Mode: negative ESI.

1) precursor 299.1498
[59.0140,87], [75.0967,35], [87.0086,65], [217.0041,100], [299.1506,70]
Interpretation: Best ion formula, uncertain: C15H23O6-. A better scan would help confirm this. Estimated probability 0.73. The spectrum may be mixed. Retention time: 5.8 min. Collision energy 30.
Peak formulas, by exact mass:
- 59.0140 C2H3O2-
- 87.0086 C3H3O3-
- 299.1506 C15H23O6- (precursor)

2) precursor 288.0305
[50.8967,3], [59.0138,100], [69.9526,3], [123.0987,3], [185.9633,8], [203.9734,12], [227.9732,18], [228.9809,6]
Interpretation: Candidate ion formulas, none certain: C11H12Cl2N3O2- 0.82. If right, neutral C11H13Cl2N3O2, [M-H]-. If C11H12Cl2N3O2-: fragment formulas: 227.9732 C8H4Cl2N3O-, 203.9734 C6H4Cl2N3O-, 185.9633 C6H2Cl2N3-, 59.0138 C2H3O2-. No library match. The spectrum may be mixed. Retention time: 5.9 min. Collision energy 30.

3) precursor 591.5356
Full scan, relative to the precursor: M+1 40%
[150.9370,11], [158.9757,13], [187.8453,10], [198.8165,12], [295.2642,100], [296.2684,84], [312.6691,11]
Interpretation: Best ion formula, uncertain: C38H71O4-. Much of the strong signal is not assigned to this ion. Retention time: 5.9 min. Collision energy 30.

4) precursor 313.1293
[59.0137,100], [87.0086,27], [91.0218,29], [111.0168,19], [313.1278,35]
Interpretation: Best ion formula, uncertain: C15H21O7-. A better scan would help confirm this. Estimated probability 0.84. The spectrum may be mixed. Retention time: 5.9 min. Collision energy 30.
Peak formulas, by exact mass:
- 59.0137 C2H3O2-
- 87.0086 C3H3O3-
- 313.1278 C15H21O7- (precursor)

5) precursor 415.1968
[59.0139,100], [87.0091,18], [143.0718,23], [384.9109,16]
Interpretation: Best ion formula, uncertain: C20H31O9-. Estimated probability 0.71. The spectrum may be mixed. Retention time: 5.9 min. Collision energy 30.
Peak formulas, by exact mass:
- 59.0139 C2H3O2-
- 87.0091 C3H3O3-
- 143.0718 C7H11O3-

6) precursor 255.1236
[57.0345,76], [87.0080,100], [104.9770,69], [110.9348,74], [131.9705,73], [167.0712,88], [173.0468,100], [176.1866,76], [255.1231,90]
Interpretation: Best ion formula, uncertain: C13H19O5-. A better scan would help confirm this. The spectrum may be mixed. Retention time: 5.9 min. Collision energy 30.

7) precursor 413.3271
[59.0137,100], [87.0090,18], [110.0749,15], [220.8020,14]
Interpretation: Best ion formula, uncertain: C24H45O5-. Estimated probability 0.50. The spectrum may be mixed. Retention time: 5.9 min. Collision energy 30.
Peak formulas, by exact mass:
- 59.0137 C2H3O2-
- 87.0090 C3H3O3-

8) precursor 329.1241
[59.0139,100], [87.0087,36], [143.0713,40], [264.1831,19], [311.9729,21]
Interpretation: Best ion formula, uncertain: C15H21O8-. A better scan would help confirm this. Estimated probability 0.89. The spectrum may be mixed. Retention time: 5.9 min. Collision energy 30.
Peak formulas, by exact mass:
- 59.0139 C2H3O2-
- 87.0087 C3H3O3-
- 143.0713 C7H11O3-

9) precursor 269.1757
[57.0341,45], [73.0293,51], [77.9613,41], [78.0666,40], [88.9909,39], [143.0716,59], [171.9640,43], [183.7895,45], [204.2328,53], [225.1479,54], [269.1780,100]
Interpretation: Best ion formula, uncertain: C15H25O4-. The spectrum may be mixed. Retention time: 5.9 min. Collision energy 30.

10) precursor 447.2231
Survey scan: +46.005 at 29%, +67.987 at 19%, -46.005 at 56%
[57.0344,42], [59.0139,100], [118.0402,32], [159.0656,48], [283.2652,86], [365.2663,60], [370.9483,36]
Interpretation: Best ion formula, uncertain: C21H35O10-. A better scan would help confirm this. Retention time: 5.9 min. Collision energy 30.

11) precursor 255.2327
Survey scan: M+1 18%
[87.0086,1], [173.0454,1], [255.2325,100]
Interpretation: Best ion formula, uncertain: C16H31O2-. A better scan would help confirm this. Retention time: 5.9 min. Collision energy 30.

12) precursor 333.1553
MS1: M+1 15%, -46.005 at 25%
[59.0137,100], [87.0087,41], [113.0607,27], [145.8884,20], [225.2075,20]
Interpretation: Best ion formula, uncertain: C15H25O8-. Estimated probability 0.85. Retention time: 5.9 min. Collision energy 30.
Peak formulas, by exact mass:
- 59.0137 C2H3O2-
- 87.0087 C3H3O3-
- 113.0607 C6H9O2-

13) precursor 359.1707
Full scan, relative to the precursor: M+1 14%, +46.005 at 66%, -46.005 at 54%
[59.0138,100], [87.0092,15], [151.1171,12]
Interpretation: Best ion formula, uncertain: C17H27O8-. Estimated probability 0.85. Retention time: 5.9 min. Collision energy 30.
Peak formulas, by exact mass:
- 59.0138 C2H3O2-
- 87.0092 C3H3O3-

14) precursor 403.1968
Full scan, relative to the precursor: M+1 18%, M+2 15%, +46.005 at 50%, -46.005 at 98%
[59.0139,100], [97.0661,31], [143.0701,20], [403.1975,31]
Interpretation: Best ion formula, uncertain: C19H31O9-. Estimated probability 0.87. Retention time: 5.9 min. Collision energy 30.
Peak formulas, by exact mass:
- 59.0139 C2H3O2-
- 97.0661 C6H9O-
- 403.1975 C19H31O9- (precursor)

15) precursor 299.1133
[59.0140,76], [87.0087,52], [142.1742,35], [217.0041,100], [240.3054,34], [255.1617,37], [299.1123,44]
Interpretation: Best ion formula, uncertain: C14H19O7-. A better scan would help confirm this. The spectrum may be mixed. Retention time: 5.9 min. Collision energy 30.

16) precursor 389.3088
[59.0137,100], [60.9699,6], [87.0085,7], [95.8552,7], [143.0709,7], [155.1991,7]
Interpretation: Candidate ion formulas, none certain: C22H45O3S- 0.36. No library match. The spectrum may be mixed. Retention time: 5.9 min. Collision energy 30.

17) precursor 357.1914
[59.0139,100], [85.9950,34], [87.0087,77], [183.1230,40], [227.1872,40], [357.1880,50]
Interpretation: Best ion formula, uncertain: C18H29O7-. Estimated probability 0.63. The spectrum may be mixed. Retention time: 5.9 min. Collision energy 30.
Peak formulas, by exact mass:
- 59.0139 C2H3O2-
- 87.0087 C3H3O3-
- 357.1880 C18H29O7- (precursor)

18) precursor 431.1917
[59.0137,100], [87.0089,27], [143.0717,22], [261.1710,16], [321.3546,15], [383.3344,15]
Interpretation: Best ion formula, uncertain: C20H31O10-. Estimated probability 0.69. The spectrum may be mixed. Retention time: 5.9 min. Collision energy 30.
Peak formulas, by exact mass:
- 59.0137 C2H3O2-
- 87.0089 C3H3O3-
- 143.0717 C7H11O3-
- 261.1710 C13H25O5-

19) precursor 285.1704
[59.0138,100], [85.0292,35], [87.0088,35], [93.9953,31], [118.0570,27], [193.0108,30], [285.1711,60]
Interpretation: Best ion formula, uncertain: C15H25O5-. Estimated probability 0.65. The spectrum may be mixed. Retention time: 5.9 min. Collision energy 30.
Peak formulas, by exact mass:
- 59.0138 C2H3O2-
- 85.0292 C4H5O2-
- 87.0088 C3H3O3-
- 285.1711 C15H25O5- (precursor)

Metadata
Species: Caenorhabditis elegans
Mass spectrometer: Thermo Orbitrap ID-X Tribrid
Time: day 1 adult
Material: whole worms (day 1 adults)
Genotype: wild type
Medium: NGM plates with OP50, 51 mM NaCl
Method: negative mode lipidomics, C18
Sample: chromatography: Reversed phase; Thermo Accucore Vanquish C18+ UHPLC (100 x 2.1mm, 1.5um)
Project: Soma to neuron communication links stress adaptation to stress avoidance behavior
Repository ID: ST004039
